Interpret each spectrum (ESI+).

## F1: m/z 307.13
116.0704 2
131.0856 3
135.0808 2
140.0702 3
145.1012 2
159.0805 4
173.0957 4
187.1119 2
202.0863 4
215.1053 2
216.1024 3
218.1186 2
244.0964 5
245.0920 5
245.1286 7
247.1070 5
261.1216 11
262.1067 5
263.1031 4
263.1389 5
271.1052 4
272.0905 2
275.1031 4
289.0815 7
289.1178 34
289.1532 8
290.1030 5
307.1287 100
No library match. Formula: undetermined. Low-mass fragments fit 145.1012 C11H13+, 140.0702 C7H10NO2+, 135.0808 C9H11O+, 131.0856 C10H11+, 116.0704 C5H10NO2+. tR 172 s.

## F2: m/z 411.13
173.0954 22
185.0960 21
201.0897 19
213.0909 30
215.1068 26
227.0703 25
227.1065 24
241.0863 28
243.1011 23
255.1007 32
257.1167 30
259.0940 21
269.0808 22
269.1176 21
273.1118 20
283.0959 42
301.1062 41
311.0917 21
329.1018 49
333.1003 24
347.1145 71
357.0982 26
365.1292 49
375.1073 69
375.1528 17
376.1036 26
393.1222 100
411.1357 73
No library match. Formula: undetermined. tR 172 s.

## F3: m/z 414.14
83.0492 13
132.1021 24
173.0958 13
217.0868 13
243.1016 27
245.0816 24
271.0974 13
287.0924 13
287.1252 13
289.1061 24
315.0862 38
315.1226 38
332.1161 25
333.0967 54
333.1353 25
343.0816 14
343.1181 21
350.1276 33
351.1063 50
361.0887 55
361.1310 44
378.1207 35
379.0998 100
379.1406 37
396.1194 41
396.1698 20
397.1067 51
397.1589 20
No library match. Formula: undetermined. Low-mass fragments fit 132.1021 C6H14NO2+, 83.0492 C5H7O+. tR 173 s.

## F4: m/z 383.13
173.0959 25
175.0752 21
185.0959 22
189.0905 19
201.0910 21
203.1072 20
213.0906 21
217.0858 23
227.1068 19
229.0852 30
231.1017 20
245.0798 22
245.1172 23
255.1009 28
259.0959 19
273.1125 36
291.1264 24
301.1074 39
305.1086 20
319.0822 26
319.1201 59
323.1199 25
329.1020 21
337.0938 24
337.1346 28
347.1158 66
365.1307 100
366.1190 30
Likely calcium adduct ion: CaC18H28O4Cl+. (p = 0.62). tR 174 s.

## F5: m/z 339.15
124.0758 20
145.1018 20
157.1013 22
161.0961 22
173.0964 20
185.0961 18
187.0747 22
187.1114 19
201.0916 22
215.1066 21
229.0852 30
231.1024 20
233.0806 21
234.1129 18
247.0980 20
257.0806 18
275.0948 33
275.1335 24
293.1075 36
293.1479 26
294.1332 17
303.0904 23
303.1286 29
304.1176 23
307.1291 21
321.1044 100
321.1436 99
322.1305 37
Likely calcium adduct ion: CaC11H29N3O4S+. (p = 0.59). tR 178 s.

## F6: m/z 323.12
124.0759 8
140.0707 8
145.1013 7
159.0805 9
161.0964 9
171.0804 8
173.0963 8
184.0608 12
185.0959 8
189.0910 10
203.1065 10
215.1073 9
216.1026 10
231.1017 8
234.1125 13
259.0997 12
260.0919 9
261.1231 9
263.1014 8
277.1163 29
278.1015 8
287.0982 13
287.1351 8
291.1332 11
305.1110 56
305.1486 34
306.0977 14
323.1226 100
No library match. Formula: undetermined. Low-mass fragments fit 145.1013 C11H13+, 140.0707 C7H10NO2+, 124.0759 C7H10NO+. tR 181 s.

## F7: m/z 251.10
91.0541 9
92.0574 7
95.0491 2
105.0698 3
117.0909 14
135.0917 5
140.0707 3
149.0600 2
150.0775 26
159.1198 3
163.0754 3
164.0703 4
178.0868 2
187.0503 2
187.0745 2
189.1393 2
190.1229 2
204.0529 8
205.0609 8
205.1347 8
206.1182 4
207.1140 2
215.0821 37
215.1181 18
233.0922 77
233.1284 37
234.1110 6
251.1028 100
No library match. Formula: undetermined. Low-mass fragments fit 150.0775 C6H8N5+, 135.0917 C8H11N2+, 117.0909 C6H13O2+, 91.0541 C7H7+. tR 181 s.

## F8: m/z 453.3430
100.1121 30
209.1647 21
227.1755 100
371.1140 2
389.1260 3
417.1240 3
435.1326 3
Possibly a dimer of the ion at 227.1755. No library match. Formula: undetermined. Low-mass fragments fit 100.1121 C6H14N+. tR 182 s.

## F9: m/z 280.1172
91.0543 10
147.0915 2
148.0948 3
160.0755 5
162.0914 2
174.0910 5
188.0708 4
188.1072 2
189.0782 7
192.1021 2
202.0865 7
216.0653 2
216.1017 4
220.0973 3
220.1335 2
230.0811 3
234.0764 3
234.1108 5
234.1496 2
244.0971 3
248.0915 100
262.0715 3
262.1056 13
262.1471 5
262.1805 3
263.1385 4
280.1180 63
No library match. Formula: undetermined. Low-mass fragments fit 91.0543 C7H7+. tR 183 s.

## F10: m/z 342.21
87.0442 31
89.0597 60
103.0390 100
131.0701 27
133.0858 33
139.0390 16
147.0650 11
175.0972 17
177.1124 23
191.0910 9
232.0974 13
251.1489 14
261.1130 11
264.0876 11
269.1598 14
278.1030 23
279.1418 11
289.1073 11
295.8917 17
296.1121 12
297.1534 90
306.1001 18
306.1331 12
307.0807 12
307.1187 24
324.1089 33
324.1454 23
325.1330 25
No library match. Formula: undetermined. Low-mass fragments fit 139.0390 C7H7O3+, 133.0858 C6H13O3+, 131.0701 C6H11O3+, 103.0390 C4H7O3+, 89.0597 C4H9O2+, 87.0442 C4H7O2+. tR 183 s.

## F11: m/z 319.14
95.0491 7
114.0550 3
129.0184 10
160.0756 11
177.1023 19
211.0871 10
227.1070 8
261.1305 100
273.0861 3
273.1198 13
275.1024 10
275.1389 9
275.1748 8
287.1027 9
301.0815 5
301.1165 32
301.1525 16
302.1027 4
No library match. Formula: undetermined. Low-mass fragments fit 129.0184 C5H5O4+, 95.0491 C6H7O+. tR 183 s.

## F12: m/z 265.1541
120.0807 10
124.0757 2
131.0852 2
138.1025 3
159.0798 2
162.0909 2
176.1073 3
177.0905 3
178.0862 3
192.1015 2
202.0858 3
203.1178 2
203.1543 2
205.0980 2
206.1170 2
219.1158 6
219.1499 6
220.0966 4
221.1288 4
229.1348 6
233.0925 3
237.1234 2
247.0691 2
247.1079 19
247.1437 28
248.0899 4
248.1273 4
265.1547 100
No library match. Formula: undetermined. Low-mass fragments fit 162.0909 C10H12NO+, 131.0852 C10H11+, 124.0757 C7H10NO+, 120.0807 C8H10N+. tR 185 s.

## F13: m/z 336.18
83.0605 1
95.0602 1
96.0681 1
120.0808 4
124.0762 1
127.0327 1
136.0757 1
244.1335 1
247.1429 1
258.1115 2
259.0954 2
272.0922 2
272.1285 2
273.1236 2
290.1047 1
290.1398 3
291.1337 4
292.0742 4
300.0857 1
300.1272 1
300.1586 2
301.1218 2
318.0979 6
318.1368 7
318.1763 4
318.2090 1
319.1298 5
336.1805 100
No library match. Formula: undetermined. Low-mass fragments fit 136.0757 C8H10NO+, 124.0762 C7H10NO+, 120.0808 C8H10N+, 95.0602 C5H7N2+, 83.0605 C4H7N2+. tR 186 s.

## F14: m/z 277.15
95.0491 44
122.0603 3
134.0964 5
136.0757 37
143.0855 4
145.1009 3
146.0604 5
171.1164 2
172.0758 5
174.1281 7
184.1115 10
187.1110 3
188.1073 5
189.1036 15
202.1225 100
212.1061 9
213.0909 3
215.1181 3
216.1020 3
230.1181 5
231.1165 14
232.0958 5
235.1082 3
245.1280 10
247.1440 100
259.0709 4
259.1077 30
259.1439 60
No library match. Formula: undetermined. Low-mass fragments fit 174.1281 C12H16N+, 134.0964 C9H12N+. tR 195 s.

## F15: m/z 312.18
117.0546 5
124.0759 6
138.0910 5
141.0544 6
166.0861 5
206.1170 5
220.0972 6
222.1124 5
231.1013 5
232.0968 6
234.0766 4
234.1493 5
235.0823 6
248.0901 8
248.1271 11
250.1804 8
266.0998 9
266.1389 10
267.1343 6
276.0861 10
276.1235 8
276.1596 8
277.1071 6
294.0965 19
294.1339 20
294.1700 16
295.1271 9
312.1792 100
Likely calcium adduct ion: CaC10H30N3O5+. (p = 0.55). tR 196 s.

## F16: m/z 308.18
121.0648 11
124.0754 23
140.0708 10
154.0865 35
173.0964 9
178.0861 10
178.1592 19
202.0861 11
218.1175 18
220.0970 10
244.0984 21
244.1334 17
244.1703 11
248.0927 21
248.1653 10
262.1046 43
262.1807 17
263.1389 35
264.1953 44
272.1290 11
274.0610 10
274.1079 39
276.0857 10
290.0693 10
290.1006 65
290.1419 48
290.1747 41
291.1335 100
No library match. Formula: undetermined. Low-mass fragments fit 124.0754 C7H10NO+, 121.0648 C8H9O+. tR 200 s.

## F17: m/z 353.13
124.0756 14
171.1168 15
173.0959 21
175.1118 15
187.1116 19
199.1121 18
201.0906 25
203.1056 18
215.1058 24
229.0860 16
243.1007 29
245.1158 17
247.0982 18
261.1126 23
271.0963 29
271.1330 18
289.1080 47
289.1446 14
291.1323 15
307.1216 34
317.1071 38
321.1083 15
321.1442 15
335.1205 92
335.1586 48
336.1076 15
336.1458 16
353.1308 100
Likely calcium adduct ion: CaC16H26N2O2Cl+. (p = 0.61). tR 201 s.

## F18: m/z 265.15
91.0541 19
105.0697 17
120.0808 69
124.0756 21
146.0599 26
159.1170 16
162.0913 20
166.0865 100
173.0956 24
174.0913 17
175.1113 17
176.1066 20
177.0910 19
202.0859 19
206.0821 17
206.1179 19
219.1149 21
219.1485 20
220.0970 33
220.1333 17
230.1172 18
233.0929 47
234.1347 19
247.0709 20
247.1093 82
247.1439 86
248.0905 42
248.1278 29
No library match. Formula: undetermined. Low-mass fragments fit 120.0808 C8H10N+. tR 201 s.

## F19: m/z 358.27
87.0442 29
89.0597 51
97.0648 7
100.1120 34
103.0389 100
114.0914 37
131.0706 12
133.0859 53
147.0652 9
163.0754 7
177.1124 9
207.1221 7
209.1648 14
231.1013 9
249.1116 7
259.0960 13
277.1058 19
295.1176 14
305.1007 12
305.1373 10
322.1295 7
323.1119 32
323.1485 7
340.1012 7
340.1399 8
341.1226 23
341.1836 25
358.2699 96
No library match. Formula: undetermined. Low-mass fragments fit 147.0652 C6H11O4+, 133.0859 C6H13O3+, 131.0706 C6H11O3+, 114.0914 C6H12NO+, 103.0389 C4H7O3+, 100.1120 C6H14N+, 97.0648 C6H9O+, 89.0597 C4H9O2+, 87.0442 C4H7O2+. tR 202 s.

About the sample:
Source given for the study: environmental samples
Mass spectrometer: Q Exactive
Preparation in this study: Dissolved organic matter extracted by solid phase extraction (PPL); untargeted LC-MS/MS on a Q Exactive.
Sample: setting: coral reef incubation experiment; extract: solid phase extraction PPL; material: coral reef dissolved organic matter (PPL extract)
Data set: Coral reef DOM - REACTOME Hawaii 2017
Repository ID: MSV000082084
